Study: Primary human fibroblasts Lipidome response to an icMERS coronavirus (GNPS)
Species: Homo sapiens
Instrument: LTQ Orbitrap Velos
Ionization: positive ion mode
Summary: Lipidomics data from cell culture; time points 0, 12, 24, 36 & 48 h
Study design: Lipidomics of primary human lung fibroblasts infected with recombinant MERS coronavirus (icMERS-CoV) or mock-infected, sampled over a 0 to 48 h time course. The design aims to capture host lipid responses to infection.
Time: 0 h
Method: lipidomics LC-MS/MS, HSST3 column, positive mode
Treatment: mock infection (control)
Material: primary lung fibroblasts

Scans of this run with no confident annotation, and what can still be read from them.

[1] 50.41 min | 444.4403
95.0852 16 C7H11+
97.0646 31 C6H9O+
97.1011 21 C7H13+
109.1011 26 C8H13+
111.1166 17 C8H15+
115.0750 100 C6H11O2+
123.1161 20 C9H15+
137.1314 10 C10H17+
151.1473 12 C11H19+
191.1055 76
192.1088 29
311.2932 10
360.2223 8
426.3792 9
ID: Tentative composition C27H58NO3+. This scan alone may not settle the call.

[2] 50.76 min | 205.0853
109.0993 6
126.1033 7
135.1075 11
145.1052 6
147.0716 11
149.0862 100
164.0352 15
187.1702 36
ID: Composition C12H13O3+; not identified further. This scan alone may not settle the call. Much of the strong signal is not assigned to this ion.

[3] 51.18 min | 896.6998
95.0854 2
109.1010 1
184.0729 1
227.1997 95 C14H27O2+
255.2311 53 C16H31O2+
283.2624 100 C18H35O2+
ID: [M+NH4]+ of C48H94O13; a weak lead is CCCCCCCCCCCCCCCC(=O)OCCOCCOCCOCCOCCOCCOCCOCCOCCOCCOC(=O)CCCCCCCCCCC or something close to it. Class: Glycerolipids.
Chance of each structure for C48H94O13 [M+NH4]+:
  CCCCCCCCCCCCCCCC(=O)OCCOCCOCCOCCOCCOCCOCCOCCOCCOCCOC(=O)CCCCCCCCCCC (62%)
  none of these (38%)

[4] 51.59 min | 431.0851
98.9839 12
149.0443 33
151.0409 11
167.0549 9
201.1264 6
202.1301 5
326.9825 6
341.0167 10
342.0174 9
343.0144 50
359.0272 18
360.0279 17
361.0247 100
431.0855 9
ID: Reads as metal adduct ion.

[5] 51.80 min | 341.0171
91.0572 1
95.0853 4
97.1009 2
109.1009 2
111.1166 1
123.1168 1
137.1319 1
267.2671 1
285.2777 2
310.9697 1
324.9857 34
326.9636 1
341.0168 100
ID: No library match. Formula candidates: C10H15O9P2+ 0.39. Small ions: 109.1009 C8H13+, 97.1009 C7H13+, 95.0853 C7H11+.

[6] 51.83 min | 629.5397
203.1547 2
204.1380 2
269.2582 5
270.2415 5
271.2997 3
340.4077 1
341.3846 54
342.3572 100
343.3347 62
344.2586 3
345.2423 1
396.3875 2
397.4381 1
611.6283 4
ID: Tentative composition C41H71O4+. The selected precursor is its M+2 isotope peak.

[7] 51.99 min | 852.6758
123.1166 2
133.0856 1
184.0728 4
202.1065 1
227.1998 97 C14H27O2+
255.2311 51 C16H31O2+
283.2625 100 C18H35O2+
284.1845 1
368.3512 6 C23H46NO2+
369.3548 5
652.5323 3
669.4829 1
ID: Tentative composition C46H94NO12+.
Chance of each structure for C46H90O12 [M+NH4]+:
  CCCCCCCCCCCCCCCC(=O)OCCOCCOCCOCCOCCOCCOCCOCCOCCOC(=O)CCCCCCCCCCC (45%)
  none of these (55%)

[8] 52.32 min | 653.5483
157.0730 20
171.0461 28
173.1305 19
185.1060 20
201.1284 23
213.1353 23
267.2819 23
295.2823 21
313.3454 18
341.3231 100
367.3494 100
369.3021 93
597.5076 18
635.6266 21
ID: Composition C43H73O4+; not identified further. This scan alone may not settle the call.

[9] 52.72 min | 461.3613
95.0853 8 C7H11+
97.1011 6 C7H13+
109.1008 12 C8H13+
111.1164 7 C8H15+
121.1012 4
123.1164 12 C9H15+
135.0803 4
149.0227 100 C8H5O3+
149.0597 11 C9H9O2+
149.0957 5 C10H13O+
149.1317 6 C11H17+
177.0895 5 C11H13O2+
195.1000 3
429.4158 4
ID: C29H49O4+; most likely C29H48O4 as [M+H]+. No structure assigned.
Chance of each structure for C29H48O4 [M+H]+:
  1-O-decyl 2-O-undecyl benzene-1,2-dicarboxylate, CCCCCCCCCCCOC(=O)c1ccccc1C(=O)OCCCCCCCCCC (19%)
  2-henicosoxycarbonylbenzoic acid, CCCCCCCCCCCCCCCCCCCCCOC(=O)c1ccccc1C(=O)O (7%)
  1-O-decyl 2-O-(9-methyldecyl) benzene-1,2-dicarboxylate, CCCCCCCCCCOC(=O)c1ccccc1C(=O)OCCCCCCCCC(C)C (3%)
  none of these (71%)

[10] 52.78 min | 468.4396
102.0911 2
123.1166 3
184.1689 2
311.2935 19 C20H39O2+ (C9H19NO lost)
328.3199 20 C20H42NO2+ (C9H16O lost)
368.3510 90 C23H46NO2+ (C6H12O lost)
394.3671 1
412.3773 4 C25H50NO3+ (C4H8 lost)
468.4393 100 C29H58NO3+ precursor
ID: [M+H]+ of C29H57NO3; a weak lead is CCCCCCCCCCCCCCCCCC(=O)OCCN1C(C)(C)CC(O)CC1(C)C or something close to it. Class: Fatty Acyls.
Chance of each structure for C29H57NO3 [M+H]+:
  CCCCCCCCCCCCCCCCCC(=O)OCCN1C(C)(C)CC(O)CC1(C)C (40%)
  none of these (60%)

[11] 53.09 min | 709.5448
124.9992 2
184.0726 100 C5H15NO4P+
185.0761 35
186.0768 27
187.0804 3
ID: Probably PC 29:0, C37H74NO8P, as [M+NH4]+. This scan alone may not settle the call.

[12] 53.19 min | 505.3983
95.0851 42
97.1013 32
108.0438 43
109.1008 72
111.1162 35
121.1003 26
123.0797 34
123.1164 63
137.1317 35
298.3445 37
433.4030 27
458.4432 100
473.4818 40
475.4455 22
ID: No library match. Formula: undetermined. Small ions: 137.1317 C10H17+, 123.1164 C9H15+, 121.1003 C9H13+, 111.1162 C8H15+, 109.1008 C8H13+, 97.1013 C7H13+, 95.0851 C7H11+.

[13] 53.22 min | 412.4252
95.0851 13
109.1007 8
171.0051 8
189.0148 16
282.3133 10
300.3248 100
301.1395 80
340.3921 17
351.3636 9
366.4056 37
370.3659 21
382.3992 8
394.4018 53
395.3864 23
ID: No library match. Formula: undetermined. Small ions: 109.1007 C8H13+, 95.0851 C7H11+.

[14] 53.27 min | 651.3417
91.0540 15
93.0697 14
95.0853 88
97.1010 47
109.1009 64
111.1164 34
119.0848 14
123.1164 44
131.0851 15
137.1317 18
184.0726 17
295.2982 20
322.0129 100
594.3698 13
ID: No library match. Formula: undetermined. Small ions: 137.1317 C10H17+, 131.0851 C10H11+, 123.1164 C9H15+, 119.0848 C9H11+, 111.1164 C8H15+, 109.1009 C8H13+, 97.1010 C7H13+, 95.0853 C7H11+, 93.0697 C7H9+, 91.0540 C7H7+.

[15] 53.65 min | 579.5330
95.0853 54 C7H11+
97.1009 23 C7H13+
109.1009 40 C8H13+
111.1165 11 C8H15+
123.1164 24 C9H15+
125.1320 4 C9H17+
137.1319 12 C10H17+
151.1474 4 C11H19+
165.1633 3 C12H21+
221.2255 3 C16H29+
239.2359 16 C16H31O+
249.2567 3 C18H33+
267.2674 10 C18H35O+
579.5317 100 C37H71O4+ precursor
ID: Tentative composition C37H71O4+.

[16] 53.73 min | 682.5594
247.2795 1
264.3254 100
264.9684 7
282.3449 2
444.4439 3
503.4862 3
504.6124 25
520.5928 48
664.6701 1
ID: Composition C40H76NO7+; not identified further. This scan alone may not settle the call. Much of the strong signal is not assigned to this ion.

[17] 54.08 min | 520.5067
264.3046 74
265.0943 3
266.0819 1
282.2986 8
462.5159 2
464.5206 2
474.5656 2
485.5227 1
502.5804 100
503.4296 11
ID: Composition C34H66NO2+; not identified further. This scan alone may not settle the call. Much of the strong signal is not assigned to this ion.

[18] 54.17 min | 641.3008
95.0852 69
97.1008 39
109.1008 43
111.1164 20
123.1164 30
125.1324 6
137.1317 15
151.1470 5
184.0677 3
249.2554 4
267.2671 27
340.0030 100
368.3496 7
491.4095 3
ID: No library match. Formula: undetermined. Small ions: 137.1317 C10H17+, 125.1324 C9H17+, 123.1164 C9H15+, 111.1164 C8H15+, 109.1008 C8H13+, 97.1008 C7H13+, 95.0852 C7H11+.

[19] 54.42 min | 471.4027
99.0073 7 C4H3O3+
106.8959 11
107.0337 9 C3H7O4+
117.0179 60 C4H5O4+
135.0283 100 C4H7O5+
138.8846 6
243.0656 6
261.7676 7
278.9655 6
314.6854 6
359.0705 8
415.1263 16
432.9482 7
461.9642 6
ID: Tentative composition C28H55O5+. This scan alone may not settle the call.

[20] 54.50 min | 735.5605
184.0892 100
185.0916 29
186.0887 16 C5H17NO4P+
497.5077 1
ID: A weak lead: PE 34:1, C39H76NO8P, [M+NH4]+.

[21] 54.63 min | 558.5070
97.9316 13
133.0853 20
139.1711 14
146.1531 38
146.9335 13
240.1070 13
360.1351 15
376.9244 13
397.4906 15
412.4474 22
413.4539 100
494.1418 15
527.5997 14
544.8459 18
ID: Tentative composition C33H68NO5+.

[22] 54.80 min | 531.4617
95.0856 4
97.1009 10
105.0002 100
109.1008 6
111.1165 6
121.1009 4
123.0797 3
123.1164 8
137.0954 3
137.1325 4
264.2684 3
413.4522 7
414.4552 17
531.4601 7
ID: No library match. Formula: undetermined. Small ions: 123.1164 C9H15+, 111.1165 C8H15+, 109.1008 C8H13+, 97.1009 C7H13+.

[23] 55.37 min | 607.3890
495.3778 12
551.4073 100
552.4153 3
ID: Tentative composition C38H56O4P+. This scan alone may not settle the call.

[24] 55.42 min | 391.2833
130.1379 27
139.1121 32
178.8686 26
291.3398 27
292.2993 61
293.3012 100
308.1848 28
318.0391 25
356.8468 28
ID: C24H39O4+; most likely C24H38O4 as [M+H]+. No structure assigned.

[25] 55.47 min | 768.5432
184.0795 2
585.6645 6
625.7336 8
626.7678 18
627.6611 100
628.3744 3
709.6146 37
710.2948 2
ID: Tentative composition C41H80NNaO8P+. This scan alone may not settle the call. Much of the strong signal is not assigned to this ion.

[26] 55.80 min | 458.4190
95.0854 6 C7H11+
109.1008 5 C8H13+
123.1162 3
149.0593 5
150.0623 3
184.0710 4
204.1347 2
229.1581 3
230.1615 3
241.2151 100 C15H29O2+
386.3400 17
400.3533 3
414.3756 4
440.4233 4
ID: C27H56NO4+; most likely C27H52O4 as [M+NH4]+. No structure assigned. Class: Fatty Acyls.
Chance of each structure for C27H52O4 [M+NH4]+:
  2-dodecanoyloxypropyl dodecanoate, CCCCCCCCCCCC(=O)OCC(C)OC(=O)CCCCCCCCCCC (30%)
  3-dodecanoyloxypropyl dodecanoate, CCCCCCCCCCCC(=O)OCCCOC(=O)CCCCCCCCCCC (7%)
  none of these (63%)

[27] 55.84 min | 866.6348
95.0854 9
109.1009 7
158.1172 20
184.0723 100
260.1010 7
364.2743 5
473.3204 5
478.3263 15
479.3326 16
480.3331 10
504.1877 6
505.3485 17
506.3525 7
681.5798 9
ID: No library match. Formula: undetermined. Small ions: 109.1009 C8H13+, 95.0854 C7H11+.

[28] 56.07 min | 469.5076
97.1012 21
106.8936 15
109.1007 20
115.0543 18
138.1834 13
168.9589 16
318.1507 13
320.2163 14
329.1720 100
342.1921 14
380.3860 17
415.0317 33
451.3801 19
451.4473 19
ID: Tentative composition C30H65N2O+. This scan alone may not settle the call.

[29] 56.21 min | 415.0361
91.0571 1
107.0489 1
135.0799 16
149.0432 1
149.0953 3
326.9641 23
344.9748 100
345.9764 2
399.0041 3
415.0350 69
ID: Reads as inorganic or metal-containing ion. This scan alone may not settle the call.
